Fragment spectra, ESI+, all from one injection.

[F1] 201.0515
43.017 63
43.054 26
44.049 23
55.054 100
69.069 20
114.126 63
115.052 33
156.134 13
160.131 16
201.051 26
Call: Neutral losses: C3H2O3 to 115.052. Ion formula C12H9O3+; adduct and structure open. This scan alone may not settle the call. RT = 586 s Energy setting: 20.

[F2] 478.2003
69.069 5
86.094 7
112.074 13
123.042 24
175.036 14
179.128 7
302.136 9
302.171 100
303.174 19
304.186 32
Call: Neutral losses: C6H8O6 to 302.171. Fragments: 302.136 C17H20NO4+, 179.128 C8H19O4+, 123.042 C7H7O2+, 112.074 C6H10NO+, 86.094 C5H12N+, 69.069 C5H9+. Ion formula probably C24H32NO9+. Estimated probability 0.58. RT = 586 s Energy setting: 20.

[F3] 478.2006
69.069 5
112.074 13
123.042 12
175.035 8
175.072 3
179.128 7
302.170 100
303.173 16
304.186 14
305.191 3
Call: Neutral losses: C6H8O6 to 302.170. Main product ions: 179.128 C8H19O4+, 123.042 C7H7O2+, 112.074 C6H10NO+. Ion formula probably C24H32NO9+. Estimated probability 0.58. RT = 587 s Energy setting: 20.

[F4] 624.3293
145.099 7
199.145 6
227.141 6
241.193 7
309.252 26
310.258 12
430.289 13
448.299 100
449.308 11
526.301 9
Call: Neutral losses: C6H8O6 to 448.299. Likely formula C32H49NO11 ([M+H]+, ion C32H50NO11+). This scan alone may not settle the call. Estimated probability 0.84. RT = 587 s Energy setting: 20.
Ranked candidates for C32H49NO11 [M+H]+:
CC(CCC(=O)NCC(=O)O)C1CCC2C3CCC4CC(OC(=O)C(O)C(O)C(O)C(O)C=O)CCC4(C)C3CC(=O)C12C (in silico), p=0.10
CC(CCC(=O)NCC(=O)O)C1CCC2C3CCC4CC(OC5OC(C(=O)O)C(O)C(O)C5O)CCC4(C)C3CC(=O)C12C (in silico), p=0.03
not listed, p=0.87

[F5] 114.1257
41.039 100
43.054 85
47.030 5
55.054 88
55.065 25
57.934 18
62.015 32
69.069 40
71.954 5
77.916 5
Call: Neutral losses: C2H7N to 69.069, C3H9N to 55.054. Ion formula C7H16N+; adduct and structure open. This scan alone may not settle the call. Estimated probability 0.98. RT = 587 s Energy setting: 20.

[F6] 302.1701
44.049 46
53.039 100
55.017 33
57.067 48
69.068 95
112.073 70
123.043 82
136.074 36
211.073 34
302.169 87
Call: By mass alone: 69.068 C5H9+, 55.017 C3H3O+, 44.049 C2H6N+. No formula scored well. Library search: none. RT = 587 s Energy setting: 20.

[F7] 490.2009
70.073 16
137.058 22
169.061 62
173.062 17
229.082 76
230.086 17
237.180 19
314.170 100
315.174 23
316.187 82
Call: Neutral losses: C6H8O6 to 314.170. No formula scored well. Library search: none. RT = 587 s Energy setting: 20.

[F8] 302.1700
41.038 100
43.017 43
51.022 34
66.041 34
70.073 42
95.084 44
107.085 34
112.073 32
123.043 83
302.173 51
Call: Ion formula probably C18H24NO3+. This scan alone may not settle the call. Estimated probability 0.78. RT = 587 s Energy setting: 20.

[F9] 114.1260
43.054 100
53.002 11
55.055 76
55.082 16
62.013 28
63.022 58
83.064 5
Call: Ion formula probably C7H16N+. Estimated probability 0.75. RT = 588 s Energy setting: 20.
Ranked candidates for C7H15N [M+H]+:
Azocane, C1CCCNCCC1, p=0.19
4-Methylcyclohexylamine, CC1CCC(N)CC1, p=0.03
not listed, p=0.78

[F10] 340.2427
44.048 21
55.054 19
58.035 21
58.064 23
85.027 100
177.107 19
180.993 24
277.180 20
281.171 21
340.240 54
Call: Neutral losses: C3H9N to 281.171. By mass alone: 58.064 C3H8N+, 55.054 C4H7+, 44.048 C2H6N+. Formula candidates: C19H34NO4+ (score 0.19, explains 76%). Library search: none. RT = 588 s Energy setting: 20.

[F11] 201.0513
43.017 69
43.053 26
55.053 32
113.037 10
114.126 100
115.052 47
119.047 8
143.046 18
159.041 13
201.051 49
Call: Neutral losses: C2H2O to 159.041, C3H2O3 to 115.052. Ion formula C12H9O3+; adduct and structure open. This scan alone may not settle the call. RT = 588 s Energy setting: 20.

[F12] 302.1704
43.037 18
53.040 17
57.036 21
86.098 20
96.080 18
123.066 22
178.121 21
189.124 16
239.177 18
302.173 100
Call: Ion formula probably C18H24NO3+. This scan alone may not settle the call. RT = 588 s Energy setting: 20.

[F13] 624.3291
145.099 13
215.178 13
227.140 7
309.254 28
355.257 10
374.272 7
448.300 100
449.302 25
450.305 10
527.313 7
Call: Neutral losses: C6H8O6 to 448.300. Likely formula C32H49NO11 ([M+H]+, ion C32H50NO11+). This scan alone may not settle the call. Estimated probability 0.85. RT = 588 s Energy setting: 20.
Ranked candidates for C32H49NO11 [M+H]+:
CC(CCC(=O)NCC(=O)O)C1CCC2C3CCC4CC(OC(=O)C(O)C(O)C(O)C(O)C=O)CCC4(C)C3CC(=O)C12C (in silico), p=0.10
CC(CCC(=O)NCC(=O)O)C1CCC2C3CCC4CC(OC5OC(C(=O)O)C(O)C(O)C5O)CCC4(C)C3CC(=O)C12C (in silico), p=0.03
not listed, p=0.87

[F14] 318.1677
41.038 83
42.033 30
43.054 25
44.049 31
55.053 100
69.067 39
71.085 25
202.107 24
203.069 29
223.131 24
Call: Ion formula probably C18H24NO4+. This scan alone may not settle the call. Estimated probability 0.79. RT = 588 s Energy setting: 20.

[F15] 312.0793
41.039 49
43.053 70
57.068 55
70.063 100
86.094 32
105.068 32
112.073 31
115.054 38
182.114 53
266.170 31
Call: Likely formula C15H15NO5 ([M+Na]+, ion C15H15NNaO5+). Class: Carboxylic acids and derivatives. Another ion of the same compound would help confirm this. Estimated probability 0.89. RT = 588 s Energy setting: 20.

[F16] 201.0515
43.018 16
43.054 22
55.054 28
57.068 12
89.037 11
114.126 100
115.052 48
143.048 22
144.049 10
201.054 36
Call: Neutral losses: C3H2O3 to 115.052. Ion formula C12H9O3+; adduct and structure open. This scan alone may not settle the call. RT = 588 s Energy setting: 20.

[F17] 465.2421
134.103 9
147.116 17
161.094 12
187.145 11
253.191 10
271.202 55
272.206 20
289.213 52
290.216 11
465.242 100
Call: Neutral losses: C6H8O6 to 289.213. Fragments: 289.213 C19H29O2+, 271.202 C19H27O+. Ion formula probably C25H37O8+. Estimated probability 0.69. RT = 589 s Energy setting: 20.

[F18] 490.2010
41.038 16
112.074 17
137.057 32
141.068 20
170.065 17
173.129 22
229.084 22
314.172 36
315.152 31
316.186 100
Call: Neutral losses: C6H8O6 to 314.172. By mass alone: 41.038 C3H5+. Formula candidates: C20H32N3O11+ (score 0.16, explains 100%). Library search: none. RT = 589 s Energy setting: 20.

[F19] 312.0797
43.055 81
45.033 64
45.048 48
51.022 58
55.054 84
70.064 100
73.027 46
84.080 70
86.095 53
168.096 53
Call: Likely formula C15H15NO5 ([M+Na]+, ion C15H15NNaO5+). Another ion of the same compound would help confirm this. Estimated probability 0.90. RT = 589 s Energy setting: 20.

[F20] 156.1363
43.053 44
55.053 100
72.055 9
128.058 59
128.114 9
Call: Peaks explained: 55.053 C4H7+, 43.053 C3H7+. Ion formula probably C9H18NO+. Estimated probability 0.51. RT = 589 s Energy setting: 20.

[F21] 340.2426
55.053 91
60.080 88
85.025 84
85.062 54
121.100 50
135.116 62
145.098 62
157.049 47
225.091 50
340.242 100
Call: By mass alone: 60.080 C3H10N+, 55.053 C4H7+. No formula scored well. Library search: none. RT = 589 s Energy setting: 20.

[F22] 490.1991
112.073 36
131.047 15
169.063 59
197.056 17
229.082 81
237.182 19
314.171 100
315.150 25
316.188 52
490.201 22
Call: Neutral losses: C6H8O6 to 314.171. Formula candidates: C20H32N3O11+ (score 0.10, explains 97%). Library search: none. RT = 589 s Energy setting: 20.

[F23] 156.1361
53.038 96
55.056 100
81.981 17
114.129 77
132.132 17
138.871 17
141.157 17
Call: Ion formula C9H18NO+; adduct and structure open. This scan alone may not settle the call. RT = 589 s Energy setting: 20.

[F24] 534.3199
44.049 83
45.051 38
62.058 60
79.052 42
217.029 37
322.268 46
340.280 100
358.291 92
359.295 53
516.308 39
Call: Neutral losses: H2O to 516.308, C6H8O6 to 358.291. By mass alone: 62.058 C2H8NO+, 44.049 C2H6N+. Formula candidates: C30H48NO5S+ (score 0.34, explains 91%). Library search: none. RT = 589 s Energy setting: 20.

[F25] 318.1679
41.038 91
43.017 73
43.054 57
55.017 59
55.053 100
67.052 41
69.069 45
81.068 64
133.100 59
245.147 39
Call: Fragments: 81.068 C6H9+, 55.053 C4H7+, 43.017 C2H3O+, 41.038 C3H5+. Ion formula probably C18H24NO4+. Estimated probability 0.80. RT = 589 s Energy setting: 20.

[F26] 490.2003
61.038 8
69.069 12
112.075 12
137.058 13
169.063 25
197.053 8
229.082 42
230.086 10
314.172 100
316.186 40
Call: Neutral losses: C6H8O6 to 314.172. By mass alone: 69.069 C5H9+. No formula scored well. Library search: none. RT = 590 s Energy setting: 20.

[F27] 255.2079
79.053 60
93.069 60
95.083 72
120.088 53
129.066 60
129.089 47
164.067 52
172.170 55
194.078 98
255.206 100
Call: Ion formula probably C19H27+. Possibly formed in the source. Some main peaks are unassigned, so the spectrum may be mixed. RT = 590 s Energy setting: 20.

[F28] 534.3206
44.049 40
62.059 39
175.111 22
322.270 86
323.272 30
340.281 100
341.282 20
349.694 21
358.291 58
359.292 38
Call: Neutral losses: C6H8O6 to 358.291. By mass alone: 62.059 C2H8NO+, 44.049 C2H6N+. No formula scored well. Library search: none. RT = 590 s Energy setting: 20.

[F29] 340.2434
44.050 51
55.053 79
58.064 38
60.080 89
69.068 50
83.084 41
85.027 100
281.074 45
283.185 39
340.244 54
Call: Ion formula probably C19H34NO4+. This scan alone may not settle the call. Estimated probability 0.77. RT = 590 s Energy setting: 20.

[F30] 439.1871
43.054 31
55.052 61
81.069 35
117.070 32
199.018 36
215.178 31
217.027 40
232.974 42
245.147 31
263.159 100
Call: Neutral losses: C6H8O6 to 263.159. By mass alone: 55.052 C4H7+, 43.054 C3H7+. No formula scored well. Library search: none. RT = 590 s Energy setting: 20.

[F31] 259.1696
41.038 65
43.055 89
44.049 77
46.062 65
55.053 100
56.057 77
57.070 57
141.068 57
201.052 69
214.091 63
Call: By mass alone: 57.070 C4H9+, 55.053 C4H7+, 44.049 C2H6N+, 43.055 C3H7+, 41.038 C3H5+. No formula scored well. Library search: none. RT = 590 s Energy setting: 20.

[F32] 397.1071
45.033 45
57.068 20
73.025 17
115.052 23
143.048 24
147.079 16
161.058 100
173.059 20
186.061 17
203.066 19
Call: By mass alone: 57.068 C4H9+, 45.033 C2H5O+. No formula scored well. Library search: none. The spectrum may be mixed. RT = 590 s Energy setting: 20.

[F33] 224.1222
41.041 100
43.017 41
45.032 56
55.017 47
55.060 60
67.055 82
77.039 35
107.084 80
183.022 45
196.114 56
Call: By mass alone: 67.055 C5H7+, 55.017 C3H3O+, 45.032 C2H5O+, 43.017 C2H3O+. No formula scored well. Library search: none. RT = 591 s Energy setting: 20.

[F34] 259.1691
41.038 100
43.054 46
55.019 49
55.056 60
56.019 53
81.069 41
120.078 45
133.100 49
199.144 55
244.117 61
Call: By mass alone: 55.019 C3H3O+, 43.054 C3H7+, 41.038 C3H5+. No formula scored well. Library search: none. RT = 591 s Energy setting: 20.

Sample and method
Organism: Homo sapiens
Acquired on: Bruker TIMS tof MS
Sample metadata: material: urine; extract: untreated raw urine; factor: Metabolite peak Area; chromatography: Reversed phase; Bruker Intensity Solo 1.8 C18-2 (2.1 × 100 mm 1.8 μm 90 Å)
Project: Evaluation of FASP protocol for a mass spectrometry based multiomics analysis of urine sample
